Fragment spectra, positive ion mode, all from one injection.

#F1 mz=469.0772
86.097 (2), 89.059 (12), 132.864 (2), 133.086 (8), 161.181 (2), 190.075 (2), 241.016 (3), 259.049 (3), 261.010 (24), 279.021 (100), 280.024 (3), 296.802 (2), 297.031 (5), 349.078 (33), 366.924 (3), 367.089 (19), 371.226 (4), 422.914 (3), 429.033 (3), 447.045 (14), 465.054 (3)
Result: By mass alone: 89.059 C4H9O2+. Observed at 106 s.

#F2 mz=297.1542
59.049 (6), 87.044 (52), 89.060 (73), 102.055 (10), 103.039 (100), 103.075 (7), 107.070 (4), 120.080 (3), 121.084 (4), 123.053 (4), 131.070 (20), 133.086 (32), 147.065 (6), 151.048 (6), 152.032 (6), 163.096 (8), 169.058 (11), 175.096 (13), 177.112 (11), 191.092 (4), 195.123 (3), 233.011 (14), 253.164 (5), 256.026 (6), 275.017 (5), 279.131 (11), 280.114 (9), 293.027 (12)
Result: Likely magnesium adduct ion: MgC17H23NO2+. Observed at 84 s.

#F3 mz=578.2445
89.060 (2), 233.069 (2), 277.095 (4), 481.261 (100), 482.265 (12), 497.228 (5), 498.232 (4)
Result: Tentative composition C20H45NNaO14S+. This ion alone may not settle the call. Observed at 169 s.
Peak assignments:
- 481.261 C20H42NaO11+ loss of H3NO3S

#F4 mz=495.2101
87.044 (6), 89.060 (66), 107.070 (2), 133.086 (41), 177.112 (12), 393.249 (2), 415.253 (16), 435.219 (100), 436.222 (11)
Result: Likely formula C18H38O13S ([M+H]+, ion C18H39O13S+). Likely class: Organic sulfuric acids and derivatives. Observed at 159 s.
Peak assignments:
- 87.044 C4H7O2+
- 89.060 C4H9O2+
- 177.112 C8H17O4+
- 415.253 C18H39O10+ loss of SO3
Ranked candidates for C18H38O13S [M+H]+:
- O=S(=O)(O)OCCOCCOCCOCCOCCOCCOCCOCCOCCO, p=52%
- other, p=48%

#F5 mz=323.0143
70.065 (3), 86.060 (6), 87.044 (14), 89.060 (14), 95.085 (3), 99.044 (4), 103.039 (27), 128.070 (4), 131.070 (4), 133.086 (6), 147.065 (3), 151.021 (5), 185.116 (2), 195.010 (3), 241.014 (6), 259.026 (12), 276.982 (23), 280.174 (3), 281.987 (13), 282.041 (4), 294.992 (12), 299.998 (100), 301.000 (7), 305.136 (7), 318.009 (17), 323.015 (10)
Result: Likely iron adduct ion: FeC12H15N2O3S+. Observed at 138 s.

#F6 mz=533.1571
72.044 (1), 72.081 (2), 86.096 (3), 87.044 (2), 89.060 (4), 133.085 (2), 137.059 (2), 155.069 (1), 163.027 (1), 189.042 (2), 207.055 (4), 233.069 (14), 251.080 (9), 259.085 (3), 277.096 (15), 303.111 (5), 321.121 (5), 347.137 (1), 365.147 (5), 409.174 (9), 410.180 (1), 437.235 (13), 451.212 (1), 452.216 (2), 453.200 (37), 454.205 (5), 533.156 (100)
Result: Mass differences fit SO3 to 453.200. By mass alone: 89.060 C4H9O2+, 86.096 C5H12N+, 72.081 C4H10N+. Observed at 160 s.

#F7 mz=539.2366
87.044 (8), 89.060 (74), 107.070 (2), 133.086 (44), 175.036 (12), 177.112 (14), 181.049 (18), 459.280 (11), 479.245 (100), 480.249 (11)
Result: Tentative composition C20H43O14S+. This ion alone may not settle the call. Observed at 169 s.
Peak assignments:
- 87.044 C4H7O2+
- 89.060 C4H9O2+
- 177.112 C8H17O4+
- 181.049 C9H9O4+
- 459.280 C20H43O11+ loss of SO3

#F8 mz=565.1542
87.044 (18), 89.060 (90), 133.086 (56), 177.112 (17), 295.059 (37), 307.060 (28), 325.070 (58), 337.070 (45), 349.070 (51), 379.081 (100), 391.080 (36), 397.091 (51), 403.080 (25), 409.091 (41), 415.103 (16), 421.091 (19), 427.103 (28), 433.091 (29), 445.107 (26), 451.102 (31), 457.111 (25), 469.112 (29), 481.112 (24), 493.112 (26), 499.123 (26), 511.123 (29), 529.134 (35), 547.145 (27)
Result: Composition C26H29O14+; not identified further. Likely class: Flavonoids. Observed at 175 s.
Peak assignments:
- 87.044 C4H7O2+
- 89.060 C4H9O2+
- 177.112 C8H17O4+
- 295.059 C17H11O5+
- 307.060 C18H11O5+
- 325.070 C18H13O6+
- 337.070 C19H13O6+
- 397.091 C21H17O8+
- 403.080 C23H15O7+
- 415.103 C21H19O9+
- 421.091 C23H17O8+
- 427.103 C22H19O9+
- 433.091 C24H17O8+
- 451.102 C24H19O9+
- 457.111 C23H21O10+
- 469.112 C24H21O10+ loss of C2H8O4
- 481.112 C25H21O10+ loss of CH8O4
- 493.112 C26H21O10+ loss of H8O4
- 499.123 C25H23O11+ loss of CH6O3
- 511.123 C26H23O11+ loss of 3 H2O
- 529.134 C26H25O12+ loss of 2 H2O
- 547.145 C26H27O13+ loss of H2O

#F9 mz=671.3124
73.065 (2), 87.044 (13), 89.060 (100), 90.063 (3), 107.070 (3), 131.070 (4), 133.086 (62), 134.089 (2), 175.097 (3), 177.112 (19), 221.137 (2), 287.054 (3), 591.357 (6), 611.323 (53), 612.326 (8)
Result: Likely formula C26H54O17S ([M+H]+, ion C26H55O17S+). Likely class: Organic sulfuric acids and derivatives. Observed at 188 s.
Peak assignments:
- 87.044 C4H7O2+
- 89.060 C4H9O2+
- 177.112 C8H17O4+
- 591.357 C26H55O14+ loss of SO3
Ranked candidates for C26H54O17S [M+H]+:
- O=S(=O)(O)OCCOCCOCCOCCOCCOCCOCCOCCOCCOCCOCCOCCOCCO, p=49%
- other, p=51%

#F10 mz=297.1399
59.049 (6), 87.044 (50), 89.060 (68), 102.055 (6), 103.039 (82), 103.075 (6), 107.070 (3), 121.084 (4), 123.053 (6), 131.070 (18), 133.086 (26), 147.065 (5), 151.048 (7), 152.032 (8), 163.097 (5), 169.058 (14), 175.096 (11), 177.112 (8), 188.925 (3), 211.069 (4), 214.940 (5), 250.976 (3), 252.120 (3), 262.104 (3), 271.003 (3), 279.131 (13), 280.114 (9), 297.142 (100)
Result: Mass differences fit NH3 to 280.114. By mass alone: 103.075 C5H11O2+, 102.055 C4H8NO2+, 89.060 C4H9O2+, 87.044 C4H7O2+, 59.049 C3H7O+. Formula candidates: C9H21N4O7+ (92% of fragment height). Observed at 74 s.

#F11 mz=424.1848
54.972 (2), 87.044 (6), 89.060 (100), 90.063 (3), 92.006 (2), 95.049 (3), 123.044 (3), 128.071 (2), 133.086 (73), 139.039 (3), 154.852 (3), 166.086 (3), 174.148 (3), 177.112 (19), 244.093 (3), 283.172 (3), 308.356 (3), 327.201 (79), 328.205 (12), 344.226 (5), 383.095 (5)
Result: Tentatively O=S(=O)(O)OCCOCCOCCOCCOCCOCCOCCO (C14H30O11S, [M+NH4]+). Likely class: Organic sulfuric acids and derivatives. Observed at 97 s.
Peak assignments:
- 87.044 C4H7O2+
- 89.060 C4H9O2+
- 177.112 C8H17O4+
- 327.201 C14H31O8+ loss of H3NO3S
Ranked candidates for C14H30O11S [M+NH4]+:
- O=S(=O)(O)OCCOCCOCCOCCOCCOCCOCCO, p=68%
- other, p=32%

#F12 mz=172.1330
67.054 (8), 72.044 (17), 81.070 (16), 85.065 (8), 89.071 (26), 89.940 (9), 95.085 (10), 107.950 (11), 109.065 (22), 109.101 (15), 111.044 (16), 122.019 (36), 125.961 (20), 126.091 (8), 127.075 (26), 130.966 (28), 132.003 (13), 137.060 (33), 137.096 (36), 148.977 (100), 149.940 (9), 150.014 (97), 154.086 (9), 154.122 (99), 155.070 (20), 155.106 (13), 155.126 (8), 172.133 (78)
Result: Tentative composition C9H18NO2+. Possibly formed in the source. Observed at 59 s.

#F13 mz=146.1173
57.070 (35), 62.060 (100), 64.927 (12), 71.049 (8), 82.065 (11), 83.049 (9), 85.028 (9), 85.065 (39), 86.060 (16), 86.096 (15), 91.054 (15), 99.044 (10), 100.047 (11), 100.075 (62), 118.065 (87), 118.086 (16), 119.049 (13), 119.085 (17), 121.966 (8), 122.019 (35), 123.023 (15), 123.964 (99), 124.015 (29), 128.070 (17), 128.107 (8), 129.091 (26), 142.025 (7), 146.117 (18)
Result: Composition C7H16NO2+; not identified further. Observed at 55 s.

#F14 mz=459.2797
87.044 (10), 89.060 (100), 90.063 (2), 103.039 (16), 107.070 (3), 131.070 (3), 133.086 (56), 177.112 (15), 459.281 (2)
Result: [M+H]+ of C20H42O11, probably decaethylene glycol, OCCOCCOCCOCCOCCOCCOCCOCCOCCOCCO. Likely class: Organooxygen compounds. Observed at 176 s.
Peak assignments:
- 87.044 C4H7O2+
- 89.060 C4H9O2+ from *CCOCCO
- 103.039 C4H7O3+
- 177.112 C8H17O4+ from *CCOCCOCCOCCO
- 459.281 precursor
Ranked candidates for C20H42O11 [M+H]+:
- decaethylene glycol, OCCOCCOCCOCCOCCOCCOCCOCCOCCOCCO, p=90%
- other, p=10%

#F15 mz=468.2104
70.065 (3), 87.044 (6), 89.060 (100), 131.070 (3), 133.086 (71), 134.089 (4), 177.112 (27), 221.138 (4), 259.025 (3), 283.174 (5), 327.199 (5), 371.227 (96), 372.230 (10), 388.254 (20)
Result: Tentatively O=S(=O)(O)OCCOCCOCCOCCOCCOCCOCCOCCO (C16H34O12S, [M+NH4]+). Likely class: Organic sulfuric acids and derivatives. Observed at 144 s.
Peak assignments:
- 87.044 C4H7O2+
- 89.060 C4H9O2+
- 177.112 C8H17O4+
- 221.138 C10H21O5+
- 283.174 C12H27O7+
- 371.227 C16H35O9+ loss of H3NO3S
Ranked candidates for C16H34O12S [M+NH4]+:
- O=S(=O)(O)OCCOCCOCCOCCOCCOCCOCCOCCO, p=66%
- other, p=34%

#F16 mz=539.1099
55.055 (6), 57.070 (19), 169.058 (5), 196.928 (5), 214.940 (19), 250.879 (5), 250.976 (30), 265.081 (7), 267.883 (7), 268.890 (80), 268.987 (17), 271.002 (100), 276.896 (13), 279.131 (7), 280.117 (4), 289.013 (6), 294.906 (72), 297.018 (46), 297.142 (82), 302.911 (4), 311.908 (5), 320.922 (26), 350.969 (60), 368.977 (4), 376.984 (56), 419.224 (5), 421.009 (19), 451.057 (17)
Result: By mass alone: 57.070 C4H9+, 55.055 C4H7+. Observed at 75 s.

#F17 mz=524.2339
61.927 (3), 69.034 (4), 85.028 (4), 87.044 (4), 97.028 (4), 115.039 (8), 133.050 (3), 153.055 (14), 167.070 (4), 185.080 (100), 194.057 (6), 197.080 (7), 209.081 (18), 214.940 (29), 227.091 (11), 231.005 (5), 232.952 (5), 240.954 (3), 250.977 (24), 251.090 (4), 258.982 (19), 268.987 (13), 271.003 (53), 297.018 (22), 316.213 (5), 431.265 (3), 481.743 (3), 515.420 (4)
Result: Likely formula C22H34O13 ([M+NH4]+, ion C22H38NO13+). Observed at 87 s.

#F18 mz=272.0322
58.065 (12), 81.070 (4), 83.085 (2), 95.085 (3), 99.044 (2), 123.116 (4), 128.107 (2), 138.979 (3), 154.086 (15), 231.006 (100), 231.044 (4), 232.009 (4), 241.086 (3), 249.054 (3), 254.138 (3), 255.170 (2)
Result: By mass alone: 58.065 C3H8N+. Formula candidates: C11H11ClNO5+ (57% of fragment height). Observed at 99 s.

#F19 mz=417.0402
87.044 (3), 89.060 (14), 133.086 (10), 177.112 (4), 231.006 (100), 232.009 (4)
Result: By mass alone: 89.060 C4H9O2+. Observed at 103 s.

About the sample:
Source given for the study: built environment
Mass spectrometer: Q Exactive
Study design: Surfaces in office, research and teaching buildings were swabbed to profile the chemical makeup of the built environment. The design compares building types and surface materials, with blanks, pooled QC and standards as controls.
Sample: setting: research building; method: C18 positive ESI Q Exactive Plus; extract: 50% ethanol; material: linoleum surface swab; surface location: floor_by_exit
Dataset: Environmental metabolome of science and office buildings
Keywords: built environment
